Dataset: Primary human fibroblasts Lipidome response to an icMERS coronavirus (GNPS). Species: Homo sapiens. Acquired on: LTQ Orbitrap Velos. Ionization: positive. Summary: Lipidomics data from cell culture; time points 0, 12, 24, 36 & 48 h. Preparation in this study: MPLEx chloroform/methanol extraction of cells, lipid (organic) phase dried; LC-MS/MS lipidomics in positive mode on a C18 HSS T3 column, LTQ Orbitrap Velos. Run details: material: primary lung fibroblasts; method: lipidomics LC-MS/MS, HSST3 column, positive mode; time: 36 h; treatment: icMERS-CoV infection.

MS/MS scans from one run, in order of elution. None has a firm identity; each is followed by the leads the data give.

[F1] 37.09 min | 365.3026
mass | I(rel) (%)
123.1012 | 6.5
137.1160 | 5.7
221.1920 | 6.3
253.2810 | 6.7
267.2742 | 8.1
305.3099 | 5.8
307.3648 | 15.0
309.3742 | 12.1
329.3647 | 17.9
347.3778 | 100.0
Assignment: Tentative composition C23H41O3+. This scan alone may not settle the call.

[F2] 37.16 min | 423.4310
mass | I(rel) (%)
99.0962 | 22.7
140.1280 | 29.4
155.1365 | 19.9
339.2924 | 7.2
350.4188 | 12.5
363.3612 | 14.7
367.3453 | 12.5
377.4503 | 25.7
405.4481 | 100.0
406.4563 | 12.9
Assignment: Tentative composition C27H55N2O+. This scan alone may not settle the call. Some main peaks are unassigned, so the spectrum may be mixed.

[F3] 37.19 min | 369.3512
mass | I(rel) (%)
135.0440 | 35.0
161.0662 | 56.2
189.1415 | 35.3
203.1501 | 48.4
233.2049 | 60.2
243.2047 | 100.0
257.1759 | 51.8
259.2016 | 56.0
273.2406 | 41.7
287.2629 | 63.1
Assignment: Ion formula C27H45+; adduct and structure open. This scan alone may not settle the call. Some main peaks are unassigned, so the spectrum may be mixed.

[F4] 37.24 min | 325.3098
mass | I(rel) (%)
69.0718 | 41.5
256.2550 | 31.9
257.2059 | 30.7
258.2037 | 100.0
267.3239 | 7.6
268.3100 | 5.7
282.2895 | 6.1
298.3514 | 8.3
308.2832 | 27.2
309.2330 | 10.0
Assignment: Tentative composition C21H41O2+. This scan alone may not settle the call. Some main peaks are unassigned, so the spectrum may be mixed.

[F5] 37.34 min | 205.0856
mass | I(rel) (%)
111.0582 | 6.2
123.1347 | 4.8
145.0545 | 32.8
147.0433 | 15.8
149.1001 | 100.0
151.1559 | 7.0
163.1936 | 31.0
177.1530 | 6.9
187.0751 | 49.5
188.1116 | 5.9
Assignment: Tentative composition C12H13O3+. Some main peaks are unassigned, so the spectrum may be mixed.

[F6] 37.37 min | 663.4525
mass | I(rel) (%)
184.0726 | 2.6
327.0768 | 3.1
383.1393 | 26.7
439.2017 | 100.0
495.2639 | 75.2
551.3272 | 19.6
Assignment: [M+H]+ of C42H63O4P; probably Tris(2,4-di-tert-butylphenyl)phosphate, CC(C)(C)c1ccc(OP(=O)(Oc2ccc(C(C)(C)C)cc2C(C)(C)C)Oc2ccc(C(C)(C)C)cc2C(C)(C)C)c(C(C)(C)C)c1 or a near isomer.
Chance of each structure for C42H63O4P [M+H]+: Tris(2,4-di-tert-butylphenyl)phosphate, CC(C)(C)c1ccc(OP(=O)(Oc2ccc(C(C)(C)C)cc2C(C)(C)C)Oc2ccc(C(C)(C)C)cc2C(C)(C)C)c(C(C)(C)C)c1: 0.43; tris(3,5-ditert-butylphenyl) phosphate, CC(C)(C)c1cc(OP(=O)(Oc2cc(C(C)(C)C)cc(C(C)(C)C)c2)Oc2cc(C(C)(C)C)cc(C(C)(C)C)c2)cc(C(C)(C)C)c1: 0.03; none of these: 0.54
Annotated peaks: 383.1393 C22H24O4P+; 439.2017 C26H32O4P+; 495.2639 C30H40O4P+; 551.3272 C34H48O4P+

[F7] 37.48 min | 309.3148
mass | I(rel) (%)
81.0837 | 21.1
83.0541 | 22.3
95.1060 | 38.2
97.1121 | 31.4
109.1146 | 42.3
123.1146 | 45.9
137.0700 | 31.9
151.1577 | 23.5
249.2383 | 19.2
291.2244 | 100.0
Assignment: Ion formula C21H41O+; adduct and structure open. This scan alone may not settle the call.

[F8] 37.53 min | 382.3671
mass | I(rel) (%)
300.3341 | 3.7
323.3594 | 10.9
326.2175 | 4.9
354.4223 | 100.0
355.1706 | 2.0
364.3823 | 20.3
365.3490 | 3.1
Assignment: Ion formula C24H48NO2+; adduct and structure open. This scan alone may not settle the call. Some main peaks are unassigned, so the spectrum may be mixed.

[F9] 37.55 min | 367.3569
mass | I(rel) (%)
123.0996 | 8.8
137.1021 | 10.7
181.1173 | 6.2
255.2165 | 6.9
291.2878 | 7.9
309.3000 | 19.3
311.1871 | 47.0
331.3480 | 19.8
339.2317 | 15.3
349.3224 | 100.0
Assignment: Tentative composition C24H47O2+. Some main peaks are unassigned, so the spectrum may be mixed.

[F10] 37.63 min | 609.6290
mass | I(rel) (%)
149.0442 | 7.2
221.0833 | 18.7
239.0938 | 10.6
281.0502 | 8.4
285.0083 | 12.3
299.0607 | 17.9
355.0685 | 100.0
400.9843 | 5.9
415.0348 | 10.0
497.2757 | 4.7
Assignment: Likely siloxane background ion.

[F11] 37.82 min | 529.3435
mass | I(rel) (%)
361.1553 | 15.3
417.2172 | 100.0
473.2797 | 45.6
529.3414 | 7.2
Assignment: Tentative composition C32H50O4P+.
Annotated peaks: 361.1553 C20H26O4P+; 417.2172 C24H34O4P+; 473.2797 C28H42O4P+; 529.3414 C32H50O4P+ precursor

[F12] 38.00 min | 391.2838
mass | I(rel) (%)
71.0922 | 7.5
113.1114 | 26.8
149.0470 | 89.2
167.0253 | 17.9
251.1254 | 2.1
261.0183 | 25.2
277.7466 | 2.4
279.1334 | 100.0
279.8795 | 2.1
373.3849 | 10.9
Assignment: Tentative composition C24H39O4+. This scan alone may not settle the call. Some main peaks are unassigned, so the spectrum may be mixed.

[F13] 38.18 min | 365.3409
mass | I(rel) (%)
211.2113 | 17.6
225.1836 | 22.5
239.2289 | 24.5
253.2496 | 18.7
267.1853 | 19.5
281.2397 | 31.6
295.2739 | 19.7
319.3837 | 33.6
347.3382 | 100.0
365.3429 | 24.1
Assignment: Ion formula C24H45O2+; adduct and structure open. This scan alone may not settle the call. Some main peaks are unassigned, so the spectrum may be mixed.

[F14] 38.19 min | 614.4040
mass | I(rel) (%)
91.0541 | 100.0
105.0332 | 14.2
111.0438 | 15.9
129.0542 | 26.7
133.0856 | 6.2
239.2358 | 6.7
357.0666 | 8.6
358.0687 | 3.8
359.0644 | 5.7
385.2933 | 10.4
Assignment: C36H56NO7+; most likely C36H52O7 as [M+NH4]+. No structure assigned.
Chance of each structure for C36H52O7 [M+NH4]+: CCCCCCCCCCCCCCCC(=O)OCC(O)C1OC(c2ccccc2)OC2COC(c3ccccc3)OC21: 0.18; CC(C)CCCCCCCCCCCCC(=O)OCC(O)C1OC(c2ccccc2)OC2COC(c3ccccc3)OC21: 0.10; none of these: 0.72
Annotated peaks: 91.0541 C7H7+; 105.0332 C7H5O+; 111.0438 C6H7O2+; 129.0542 C6H9O3+; 239.2358 C16H31O+; 385.2933 C22H41O5+

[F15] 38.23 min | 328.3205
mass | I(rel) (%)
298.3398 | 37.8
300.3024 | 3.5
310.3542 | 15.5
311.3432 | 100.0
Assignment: Tentative composition C20H42NO2+. This scan alone may not settle the call.

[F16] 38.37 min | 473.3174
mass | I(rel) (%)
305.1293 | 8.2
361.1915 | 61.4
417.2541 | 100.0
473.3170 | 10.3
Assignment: C29H46O3P+; most likely C29H45O3P as [M+H]+. No structure assigned.
Chance of each structure for C29H45O3P [M+H]+: CC(C)(C)c1ccc(OP(C)(=O)Oc2ccc(C(C)(C)C)cc2C(C)(C)C)c(C(C)(C)C)c1: 0.30; bis(2,4-ditert-butylphenyl) methyl phosphite, COP(Oc1ccc(C(C)(C)C)cc1C(C)(C)C)Oc1ccc(C(C)(C)C)cc1C(C)(C)C: 0.11; Cc1cc(C(C)(C)C)c(OP(O)Oc2ccc(C(C)(C)C)cc2C(C)(C)C)c(C(C)(C)C)c1: 0.04; Cc1cc(C(C)(C)C)cc(C(C)(C)C)c1OP(O)Oc1ccc(C(C)(C)C)cc1C(C)(C)C: 0.03; none of these: 0.52
Annotated peaks: 305.1293 C17H22O3P+; 361.1915 C21H30O3P+; 417.2541 C25H38O3P+; 473.3170 C29H46O3P+ precursor

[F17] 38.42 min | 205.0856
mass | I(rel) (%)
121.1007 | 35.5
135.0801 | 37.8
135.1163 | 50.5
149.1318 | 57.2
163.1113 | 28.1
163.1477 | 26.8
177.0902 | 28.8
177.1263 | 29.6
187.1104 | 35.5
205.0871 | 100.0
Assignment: Ion formula C12H13O3+; adduct and structure open.

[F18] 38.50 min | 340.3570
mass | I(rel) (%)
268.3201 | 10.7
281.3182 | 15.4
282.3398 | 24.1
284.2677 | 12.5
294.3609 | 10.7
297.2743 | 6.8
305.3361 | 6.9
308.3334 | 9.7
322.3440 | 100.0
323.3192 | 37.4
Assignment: Tentative composition C22H46NO+.
Annotated peaks: 281.3182 C20H41+; 322.3440 C22H44N+

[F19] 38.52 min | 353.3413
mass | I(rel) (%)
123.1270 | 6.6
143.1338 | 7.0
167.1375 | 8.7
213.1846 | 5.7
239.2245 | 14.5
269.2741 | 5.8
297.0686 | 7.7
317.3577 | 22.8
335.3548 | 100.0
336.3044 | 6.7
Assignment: Tentative composition C23H45O2+. This scan alone may not settle the call.

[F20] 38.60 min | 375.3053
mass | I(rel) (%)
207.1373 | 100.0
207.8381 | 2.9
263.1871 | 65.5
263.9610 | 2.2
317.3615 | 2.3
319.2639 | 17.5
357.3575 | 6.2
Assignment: Tentative composition C28H39+. This scan alone may not settle the call. Some main peaks are unassigned, so the spectrum may be mixed.

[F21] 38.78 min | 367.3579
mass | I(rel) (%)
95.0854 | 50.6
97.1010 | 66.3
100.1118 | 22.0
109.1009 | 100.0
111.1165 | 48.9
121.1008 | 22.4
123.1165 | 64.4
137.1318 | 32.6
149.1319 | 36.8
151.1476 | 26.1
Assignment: C24H47O2+; most likely C24H46O2 as [M+H]+. No structure assigned.
Annotated peaks: 95.0854 C7H11+; 97.1010 C7H13+; 109.1009 C8H13+; 111.1165 C8H15+; 121.1008 C9H13+; 123.1165 C9H15+; 137.1318 C10H17+; 149.1319 C11H17+; 151.1476 C11H19+

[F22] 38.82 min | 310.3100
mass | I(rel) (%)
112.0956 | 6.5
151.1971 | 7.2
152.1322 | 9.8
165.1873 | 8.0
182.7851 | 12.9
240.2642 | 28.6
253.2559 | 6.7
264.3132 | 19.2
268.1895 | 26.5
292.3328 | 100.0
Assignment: Tentative composition C20H40NO+. This scan alone may not settle the call.

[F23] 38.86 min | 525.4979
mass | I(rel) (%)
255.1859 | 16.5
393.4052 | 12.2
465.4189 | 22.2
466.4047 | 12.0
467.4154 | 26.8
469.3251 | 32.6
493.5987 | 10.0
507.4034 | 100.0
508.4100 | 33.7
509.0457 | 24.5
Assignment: Tentative composition C32H65N2O3+. This scan alone may not settle the call.

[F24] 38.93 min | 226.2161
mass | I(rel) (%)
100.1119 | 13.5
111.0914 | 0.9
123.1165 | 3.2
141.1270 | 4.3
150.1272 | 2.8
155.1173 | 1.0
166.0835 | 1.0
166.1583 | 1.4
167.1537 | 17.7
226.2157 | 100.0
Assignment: Tentative composition C14H28NO+. This spectrum alone may not be enough to confirm it.
Annotated peaks: 100.1119 C6H14N+; 123.1165 C9H15+; 141.1270 C9H17O+; 166.1583 C11H20N+; 226.2157 C14H28NO+ precursor

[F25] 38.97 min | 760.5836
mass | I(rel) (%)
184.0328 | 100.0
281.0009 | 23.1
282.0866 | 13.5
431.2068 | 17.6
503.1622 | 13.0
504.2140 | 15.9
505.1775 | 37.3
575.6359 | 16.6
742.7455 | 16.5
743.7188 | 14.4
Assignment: Ion formula C42H83NO8P+; adduct and structure open.

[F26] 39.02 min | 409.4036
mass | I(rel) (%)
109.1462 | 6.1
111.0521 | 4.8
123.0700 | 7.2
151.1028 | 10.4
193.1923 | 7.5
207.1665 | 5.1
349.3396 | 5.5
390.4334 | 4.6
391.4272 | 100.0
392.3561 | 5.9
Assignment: Ion formula C27H53O2+; adduct and structure open. This scan alone may not settle the call. Some main peaks are unassigned, so the spectrum may be mixed.

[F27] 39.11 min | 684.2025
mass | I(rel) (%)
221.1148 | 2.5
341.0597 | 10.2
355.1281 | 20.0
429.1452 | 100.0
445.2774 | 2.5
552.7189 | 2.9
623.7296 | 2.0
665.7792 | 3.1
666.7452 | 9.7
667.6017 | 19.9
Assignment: Likely siloxane background ion. This scan alone may not settle the call.

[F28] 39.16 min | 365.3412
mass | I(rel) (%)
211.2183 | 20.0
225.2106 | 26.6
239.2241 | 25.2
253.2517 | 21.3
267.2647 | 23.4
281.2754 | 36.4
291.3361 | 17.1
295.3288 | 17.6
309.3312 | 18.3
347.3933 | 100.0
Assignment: Ion formula C24H45O2+; adduct and structure open. This scan alone may not settle the call. Some main peaks are unassigned, so the spectrum may be mixed.

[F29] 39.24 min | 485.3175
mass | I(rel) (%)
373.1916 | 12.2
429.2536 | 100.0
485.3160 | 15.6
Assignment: Tentative composition C30H46O3P+.
Annotated peaks: 373.1916 C22H30O3P+; 429.2536 C26H38O3P+; 485.3160 C30H46O3P+ precursor

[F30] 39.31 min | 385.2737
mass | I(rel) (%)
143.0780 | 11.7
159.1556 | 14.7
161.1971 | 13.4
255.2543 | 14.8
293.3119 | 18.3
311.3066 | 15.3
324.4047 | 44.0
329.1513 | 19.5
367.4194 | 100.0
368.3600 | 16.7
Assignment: Ion formula C25H37O3+; adduct and structure open. This scan alone may not settle the call. Some main peaks are unassigned, so the spectrum may be mixed.

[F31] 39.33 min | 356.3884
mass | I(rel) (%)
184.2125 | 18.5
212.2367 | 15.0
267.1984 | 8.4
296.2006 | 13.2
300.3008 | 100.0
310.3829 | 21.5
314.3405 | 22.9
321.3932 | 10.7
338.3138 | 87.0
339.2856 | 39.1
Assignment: Mass differences fit C3H6 to 314.3405, CH2O2 to 310.3829.

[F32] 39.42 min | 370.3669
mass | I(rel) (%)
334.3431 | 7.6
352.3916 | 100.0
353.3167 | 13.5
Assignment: Tentative composition C23H48NO2+. Some main peaks are unassigned, so the spectrum may be mixed.

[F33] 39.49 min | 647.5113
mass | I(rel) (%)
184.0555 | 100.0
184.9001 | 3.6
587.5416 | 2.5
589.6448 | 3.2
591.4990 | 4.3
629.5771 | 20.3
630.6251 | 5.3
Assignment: Tentative composition C35H72N2O6P+. This scan alone may not settle the call. Some main peaks are unassigned, so the spectrum may be mixed.

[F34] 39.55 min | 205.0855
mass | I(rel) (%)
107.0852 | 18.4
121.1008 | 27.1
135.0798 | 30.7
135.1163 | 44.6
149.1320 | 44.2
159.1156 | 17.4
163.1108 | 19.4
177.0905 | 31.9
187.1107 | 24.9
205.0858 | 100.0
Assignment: Ion formula C12H13O3+; adduct and structure open.
